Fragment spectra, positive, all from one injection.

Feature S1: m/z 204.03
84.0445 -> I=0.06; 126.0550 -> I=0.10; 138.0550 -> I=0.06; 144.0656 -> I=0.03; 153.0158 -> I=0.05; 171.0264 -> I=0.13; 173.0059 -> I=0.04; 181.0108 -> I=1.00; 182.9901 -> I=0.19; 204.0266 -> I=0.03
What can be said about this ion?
Fragments with one fitting formula: 138.0550 C7H8NO2+, 126.0550 C6H8NO2+. Formula: undetermined. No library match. Elutes at 66 s.

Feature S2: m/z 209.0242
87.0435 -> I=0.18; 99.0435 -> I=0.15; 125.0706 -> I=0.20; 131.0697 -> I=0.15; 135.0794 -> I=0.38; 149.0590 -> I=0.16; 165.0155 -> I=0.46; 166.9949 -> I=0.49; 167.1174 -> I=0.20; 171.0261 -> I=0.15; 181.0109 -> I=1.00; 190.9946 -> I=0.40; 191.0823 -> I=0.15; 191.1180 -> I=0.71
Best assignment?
Formula: undetermined. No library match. Elutes at 66 s.

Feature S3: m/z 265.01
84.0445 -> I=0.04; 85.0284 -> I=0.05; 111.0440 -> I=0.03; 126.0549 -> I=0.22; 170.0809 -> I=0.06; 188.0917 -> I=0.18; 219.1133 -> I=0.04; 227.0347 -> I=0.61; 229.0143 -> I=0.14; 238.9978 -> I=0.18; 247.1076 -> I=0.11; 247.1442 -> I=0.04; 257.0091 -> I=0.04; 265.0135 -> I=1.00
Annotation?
Fragments with one fitting formula: 111.0440 C6H7O2+, 85.0284 C4H5O2+. Formula: undetermined. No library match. Elutes at 67 s.

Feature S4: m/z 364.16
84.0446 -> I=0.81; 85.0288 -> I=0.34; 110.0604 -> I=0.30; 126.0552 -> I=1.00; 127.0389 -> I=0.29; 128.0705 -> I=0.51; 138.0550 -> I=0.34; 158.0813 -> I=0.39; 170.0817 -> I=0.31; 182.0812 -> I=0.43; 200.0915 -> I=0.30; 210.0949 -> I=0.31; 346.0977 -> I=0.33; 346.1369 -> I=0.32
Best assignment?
Fragments with one fitting formula: 170.0817 C8H12NO3+, 158.0813 C7H12NO3+, 138.0550 C7H8NO2+, 128.0705 C6H10NO2+, 127.0389 C6H7O3+, 126.0552 C6H8NO2+, 110.0604 C6H8NO+, 85.0288 C4H5O2+, 84.0446 C4H6NO+. Often a marker: 84.0446 (glutamate or glutamine fragment); isomers are possible. Formula: undetermined. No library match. Elutes at 73 s.

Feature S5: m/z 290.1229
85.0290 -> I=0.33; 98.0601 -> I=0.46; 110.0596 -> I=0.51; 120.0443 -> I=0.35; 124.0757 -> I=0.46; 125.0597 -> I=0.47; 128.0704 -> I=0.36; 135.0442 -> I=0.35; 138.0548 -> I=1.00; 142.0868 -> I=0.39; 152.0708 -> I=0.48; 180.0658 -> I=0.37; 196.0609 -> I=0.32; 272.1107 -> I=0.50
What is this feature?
Fragments with one fitting formula: 152.0708 C8H10NO2+, 142.0868 C7H12NO2+, 138.0548 C7H8NO2+, 128.0704 C6H10NO2+, 125.0597 C7H9O2+, 124.0757 C7H10NO+, 98.0601 C5H8NO+, 85.0290 C4H5O2+. Formula: undetermined. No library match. Elutes at 73 s.

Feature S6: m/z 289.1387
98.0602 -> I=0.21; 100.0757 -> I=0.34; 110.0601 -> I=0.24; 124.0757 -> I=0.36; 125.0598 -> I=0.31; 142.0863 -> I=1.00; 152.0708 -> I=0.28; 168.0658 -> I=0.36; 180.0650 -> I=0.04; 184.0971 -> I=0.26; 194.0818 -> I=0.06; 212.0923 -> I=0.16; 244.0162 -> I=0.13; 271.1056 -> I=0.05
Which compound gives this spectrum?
Fragments with one fitting formula: 168.0658 C8H10NO3+, 152.0708 C8H10NO2+, 142.0863 C7H12NO2+, 125.0598 C7H9O2+, 124.0757 C7H10NO+, 110.0601 C6H8NO+, 100.0757 C5H10NO+, 98.0602 C5H8NO+. Formula: undetermined. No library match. Elutes at 81 s.

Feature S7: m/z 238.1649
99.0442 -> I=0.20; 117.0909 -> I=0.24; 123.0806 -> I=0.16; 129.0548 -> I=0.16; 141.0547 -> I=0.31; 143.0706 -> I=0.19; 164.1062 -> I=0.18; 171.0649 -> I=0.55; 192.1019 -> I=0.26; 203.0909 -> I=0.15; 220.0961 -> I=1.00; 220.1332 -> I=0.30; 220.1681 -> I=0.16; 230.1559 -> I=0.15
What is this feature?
Fragments with one fitting formula: 117.0909 C6H13O2+. Formula: undetermined. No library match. Elutes at 87 s.

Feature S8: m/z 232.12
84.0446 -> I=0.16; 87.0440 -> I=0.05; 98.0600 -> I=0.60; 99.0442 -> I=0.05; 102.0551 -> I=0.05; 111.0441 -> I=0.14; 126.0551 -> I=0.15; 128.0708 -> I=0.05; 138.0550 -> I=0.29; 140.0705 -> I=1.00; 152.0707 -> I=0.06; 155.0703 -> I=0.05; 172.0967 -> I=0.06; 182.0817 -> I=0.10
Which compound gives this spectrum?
Fragments with one fitting formula: 128.0708 C6H10NO2+, 126.0551 C6H8NO2+, 111.0441 C6H7O2+, 98.0600 C5H8NO+, 84.0446 C4H6NO+. Often a marker: 84.0446 (glutamate or glutamine fragment); isomers are possible. Formula: undetermined. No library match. Elutes at 93 s.

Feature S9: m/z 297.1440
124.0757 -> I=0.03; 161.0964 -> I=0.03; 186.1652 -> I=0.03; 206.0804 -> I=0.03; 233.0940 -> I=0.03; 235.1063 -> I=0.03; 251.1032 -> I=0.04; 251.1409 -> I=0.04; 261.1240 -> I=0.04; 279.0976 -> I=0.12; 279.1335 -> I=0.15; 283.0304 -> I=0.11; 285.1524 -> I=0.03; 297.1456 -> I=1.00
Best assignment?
Fragments with one fitting formula: 124.0757 C7H10NO+. Formula: undetermined. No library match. Elutes at 105 s.

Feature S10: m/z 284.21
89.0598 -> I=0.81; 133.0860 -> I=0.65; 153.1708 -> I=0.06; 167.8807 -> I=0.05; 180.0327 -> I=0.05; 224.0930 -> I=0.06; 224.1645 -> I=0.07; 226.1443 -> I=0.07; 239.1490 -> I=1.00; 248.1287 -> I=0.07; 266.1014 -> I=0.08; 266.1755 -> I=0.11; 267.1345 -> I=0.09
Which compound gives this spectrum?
Formula: undetermined. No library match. Elutes at 108 s.

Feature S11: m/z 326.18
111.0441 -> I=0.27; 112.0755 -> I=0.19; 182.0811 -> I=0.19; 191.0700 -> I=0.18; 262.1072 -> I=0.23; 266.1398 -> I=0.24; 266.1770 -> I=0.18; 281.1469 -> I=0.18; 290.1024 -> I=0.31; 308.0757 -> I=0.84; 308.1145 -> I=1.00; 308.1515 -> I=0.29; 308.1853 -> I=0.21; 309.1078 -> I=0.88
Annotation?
Fragments with one fitting formula: 112.0755 C6H10NO+, 111.0441 C6H7O2+. Formula: undetermined. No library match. Elutes at 116 s.

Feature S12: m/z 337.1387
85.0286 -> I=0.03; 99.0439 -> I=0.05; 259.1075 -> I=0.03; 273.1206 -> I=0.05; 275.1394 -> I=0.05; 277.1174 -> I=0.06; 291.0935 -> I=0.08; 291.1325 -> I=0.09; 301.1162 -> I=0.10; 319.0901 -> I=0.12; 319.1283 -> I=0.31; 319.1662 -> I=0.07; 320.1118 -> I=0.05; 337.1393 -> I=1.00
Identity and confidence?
Fragments with one fitting formula: 99.0439 C5H7O2+, 85.0286 C4H5O2+. Formula: undetermined. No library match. Elutes at 131 s.

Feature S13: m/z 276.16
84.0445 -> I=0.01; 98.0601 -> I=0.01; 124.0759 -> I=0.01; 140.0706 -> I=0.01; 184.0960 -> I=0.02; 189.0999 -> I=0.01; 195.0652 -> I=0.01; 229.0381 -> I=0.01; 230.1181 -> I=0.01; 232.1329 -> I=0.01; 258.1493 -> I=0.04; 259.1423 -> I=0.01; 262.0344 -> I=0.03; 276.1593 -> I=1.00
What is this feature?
Fragments with one fitting formula: 140.0706 C7H10NO2+, 124.0759 C7H10NO+, 98.0601 C5H8NO+, 84.0445 C4H6NO+. Often a marker: 84.0445 (glutamate or glutamine fragment); isomers are possible. Formula: undetermined. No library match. Elutes at 132 s.

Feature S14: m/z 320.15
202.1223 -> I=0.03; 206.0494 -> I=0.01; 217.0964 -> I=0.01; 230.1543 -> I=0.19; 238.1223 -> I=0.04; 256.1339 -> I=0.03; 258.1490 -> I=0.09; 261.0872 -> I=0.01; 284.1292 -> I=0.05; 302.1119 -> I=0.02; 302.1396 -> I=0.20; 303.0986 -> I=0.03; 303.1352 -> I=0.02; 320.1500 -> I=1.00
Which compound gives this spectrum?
Formula: undetermined. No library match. Elutes at 134 s.

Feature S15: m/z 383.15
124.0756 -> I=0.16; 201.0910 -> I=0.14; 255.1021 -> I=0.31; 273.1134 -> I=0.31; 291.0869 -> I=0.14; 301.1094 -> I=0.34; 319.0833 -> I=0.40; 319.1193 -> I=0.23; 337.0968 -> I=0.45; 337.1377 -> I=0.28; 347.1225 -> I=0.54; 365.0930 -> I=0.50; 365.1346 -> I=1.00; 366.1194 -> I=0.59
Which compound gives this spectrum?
Reads as calcium adduct ion (CaC13H30N3O5Cl+). Elutes at 137 s.

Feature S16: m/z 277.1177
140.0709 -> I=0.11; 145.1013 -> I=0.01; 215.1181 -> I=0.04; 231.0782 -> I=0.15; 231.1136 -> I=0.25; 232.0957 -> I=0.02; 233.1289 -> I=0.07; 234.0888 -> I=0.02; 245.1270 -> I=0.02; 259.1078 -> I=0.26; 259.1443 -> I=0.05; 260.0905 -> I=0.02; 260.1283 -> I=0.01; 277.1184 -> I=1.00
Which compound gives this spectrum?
Fragments with one fitting formula: 145.1013 C11H13+, 140.0709 C7H10NO2+. Formula: undetermined. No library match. Elutes at 141 s.

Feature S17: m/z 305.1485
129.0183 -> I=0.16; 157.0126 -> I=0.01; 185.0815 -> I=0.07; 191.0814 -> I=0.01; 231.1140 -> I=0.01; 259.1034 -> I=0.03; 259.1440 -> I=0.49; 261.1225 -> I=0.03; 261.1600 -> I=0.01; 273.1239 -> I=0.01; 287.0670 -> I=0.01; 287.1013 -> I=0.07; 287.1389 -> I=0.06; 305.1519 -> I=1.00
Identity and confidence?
Fragments with one fitting formula: 129.0183 C5H5O4+. Formula: undetermined. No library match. Elutes at 159 s.

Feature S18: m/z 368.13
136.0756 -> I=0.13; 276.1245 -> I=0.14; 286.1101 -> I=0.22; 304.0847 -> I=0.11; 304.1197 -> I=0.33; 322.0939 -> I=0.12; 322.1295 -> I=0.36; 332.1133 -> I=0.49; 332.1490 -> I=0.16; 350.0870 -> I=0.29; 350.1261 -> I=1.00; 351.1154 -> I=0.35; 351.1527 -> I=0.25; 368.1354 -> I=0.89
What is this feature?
Fragments with one fitting formula: 136.0756 C8H10NO+. Formula: undetermined. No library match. Elutes at 167 s.

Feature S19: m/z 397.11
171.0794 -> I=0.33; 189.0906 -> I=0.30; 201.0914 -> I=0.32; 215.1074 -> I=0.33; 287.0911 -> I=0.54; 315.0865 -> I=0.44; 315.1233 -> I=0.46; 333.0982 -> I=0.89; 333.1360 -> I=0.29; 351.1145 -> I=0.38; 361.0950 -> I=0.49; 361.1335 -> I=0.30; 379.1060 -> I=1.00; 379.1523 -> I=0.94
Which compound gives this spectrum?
Formula: undetermined. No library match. Elutes at 174 s.

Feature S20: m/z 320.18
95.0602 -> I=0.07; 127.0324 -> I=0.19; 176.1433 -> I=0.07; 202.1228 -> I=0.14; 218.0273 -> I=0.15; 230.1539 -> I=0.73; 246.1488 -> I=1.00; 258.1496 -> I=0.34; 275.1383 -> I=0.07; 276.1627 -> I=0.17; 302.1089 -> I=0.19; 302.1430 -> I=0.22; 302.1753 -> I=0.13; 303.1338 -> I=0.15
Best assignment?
Fragments with one fitting formula: 95.0602 C5H7N2+. Formula: undetermined. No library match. Elutes at 175 s.

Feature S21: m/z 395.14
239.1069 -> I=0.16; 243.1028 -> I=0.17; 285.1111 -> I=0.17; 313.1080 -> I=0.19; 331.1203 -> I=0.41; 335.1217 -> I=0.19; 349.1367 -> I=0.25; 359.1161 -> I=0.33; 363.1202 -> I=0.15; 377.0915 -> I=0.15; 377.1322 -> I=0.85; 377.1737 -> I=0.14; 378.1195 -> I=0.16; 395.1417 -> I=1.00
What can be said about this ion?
Formula: undetermined. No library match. Elutes at 176 s.

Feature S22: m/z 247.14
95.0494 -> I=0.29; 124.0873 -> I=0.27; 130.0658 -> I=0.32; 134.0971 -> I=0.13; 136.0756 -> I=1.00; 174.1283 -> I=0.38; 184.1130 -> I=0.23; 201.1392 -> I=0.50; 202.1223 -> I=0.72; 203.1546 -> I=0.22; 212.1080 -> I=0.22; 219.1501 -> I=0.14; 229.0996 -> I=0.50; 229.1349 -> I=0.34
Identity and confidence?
Fragments with one fitting formula: 174.1283 C12H16N+, 136.0756 C8H10NO+, 124.0873 C6H10N3+. Often a marker: 136.0756 (tyrosine immonium); isomers are possible. Formula: undetermined. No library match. Elutes at 176 s.

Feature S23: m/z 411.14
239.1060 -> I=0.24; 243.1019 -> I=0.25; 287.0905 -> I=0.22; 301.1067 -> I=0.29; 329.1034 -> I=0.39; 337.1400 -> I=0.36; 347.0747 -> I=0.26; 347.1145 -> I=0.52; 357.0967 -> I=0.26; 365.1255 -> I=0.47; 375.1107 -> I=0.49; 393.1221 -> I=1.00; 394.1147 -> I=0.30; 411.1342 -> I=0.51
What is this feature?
Formula: undetermined. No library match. Elutes at 179 s.

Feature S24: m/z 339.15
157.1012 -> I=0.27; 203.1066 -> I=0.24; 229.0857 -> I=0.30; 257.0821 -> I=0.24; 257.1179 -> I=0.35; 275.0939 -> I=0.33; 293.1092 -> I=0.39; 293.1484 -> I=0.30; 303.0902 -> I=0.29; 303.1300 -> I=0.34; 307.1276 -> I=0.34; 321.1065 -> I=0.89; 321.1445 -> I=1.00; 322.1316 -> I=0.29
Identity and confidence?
Reads as calcium adduct ion (CaC11H29N3O4S+). Elutes at 181 s.

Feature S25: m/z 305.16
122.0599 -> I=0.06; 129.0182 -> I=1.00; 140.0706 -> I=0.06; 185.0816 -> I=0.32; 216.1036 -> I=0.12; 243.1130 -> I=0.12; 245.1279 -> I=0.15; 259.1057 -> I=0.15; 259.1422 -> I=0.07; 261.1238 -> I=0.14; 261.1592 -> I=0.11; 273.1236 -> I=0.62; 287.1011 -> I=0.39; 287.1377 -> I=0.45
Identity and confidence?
Fragments with one fitting formula: 140.0706 C7H10NO2+, 129.0182 C5H5O4+, 122.0599 C7H8NO+. Formula: undetermined. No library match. Elutes at 185 s.

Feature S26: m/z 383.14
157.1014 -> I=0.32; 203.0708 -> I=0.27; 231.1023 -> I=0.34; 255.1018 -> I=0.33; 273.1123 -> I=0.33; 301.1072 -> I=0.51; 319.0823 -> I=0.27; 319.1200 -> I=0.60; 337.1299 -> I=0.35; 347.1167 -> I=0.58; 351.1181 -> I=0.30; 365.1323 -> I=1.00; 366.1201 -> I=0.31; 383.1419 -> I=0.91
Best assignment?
Fragments with one fitting formula: 157.1014 C12H13+. Formula: undetermined. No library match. Elutes at 189 s.

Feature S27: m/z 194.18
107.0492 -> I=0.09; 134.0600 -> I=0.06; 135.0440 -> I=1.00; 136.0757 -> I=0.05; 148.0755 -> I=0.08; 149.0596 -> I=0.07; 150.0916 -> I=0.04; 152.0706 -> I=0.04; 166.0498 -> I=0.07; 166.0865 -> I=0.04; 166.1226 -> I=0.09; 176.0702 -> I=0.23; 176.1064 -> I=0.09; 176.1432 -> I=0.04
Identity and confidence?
Formula: undetermined. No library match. Elutes at 194 s.

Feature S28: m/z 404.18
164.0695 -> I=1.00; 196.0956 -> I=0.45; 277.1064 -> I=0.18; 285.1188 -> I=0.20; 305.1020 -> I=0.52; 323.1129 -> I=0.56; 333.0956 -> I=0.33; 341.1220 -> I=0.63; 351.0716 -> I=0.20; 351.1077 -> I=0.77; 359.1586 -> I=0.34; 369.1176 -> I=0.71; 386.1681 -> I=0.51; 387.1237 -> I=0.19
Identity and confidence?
Reads as metal adduct ion. Elutes at 194 s.

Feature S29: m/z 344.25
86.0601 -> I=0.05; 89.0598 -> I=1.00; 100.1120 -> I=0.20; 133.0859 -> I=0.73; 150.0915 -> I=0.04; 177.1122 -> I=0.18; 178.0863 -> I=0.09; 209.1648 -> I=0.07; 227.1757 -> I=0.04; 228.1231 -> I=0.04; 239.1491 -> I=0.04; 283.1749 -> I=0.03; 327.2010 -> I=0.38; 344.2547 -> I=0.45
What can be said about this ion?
Fragments with one fitting formula: 133.0859 C6H13O3+, 100.1120 C6H14N+, 89.0598 C4H9O2+, 86.0601 C4H8NO+. Often a marker: 133.0859 (polyethylene glycol unit), 89.0598 (polyethylene glycol unit); isomers are possible. Formula: undetermined. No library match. Elutes at 198 s.

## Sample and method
Source given for the study: environmental samples
Acquired on: Q Exactive
Preparation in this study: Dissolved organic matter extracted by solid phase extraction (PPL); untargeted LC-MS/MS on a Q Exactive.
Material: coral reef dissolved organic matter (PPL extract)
Extract: solid phase extraction PPL
Setting: coral reef incubation experiment
Title: Coral reef DOM - REACTOME Hawaii 2017
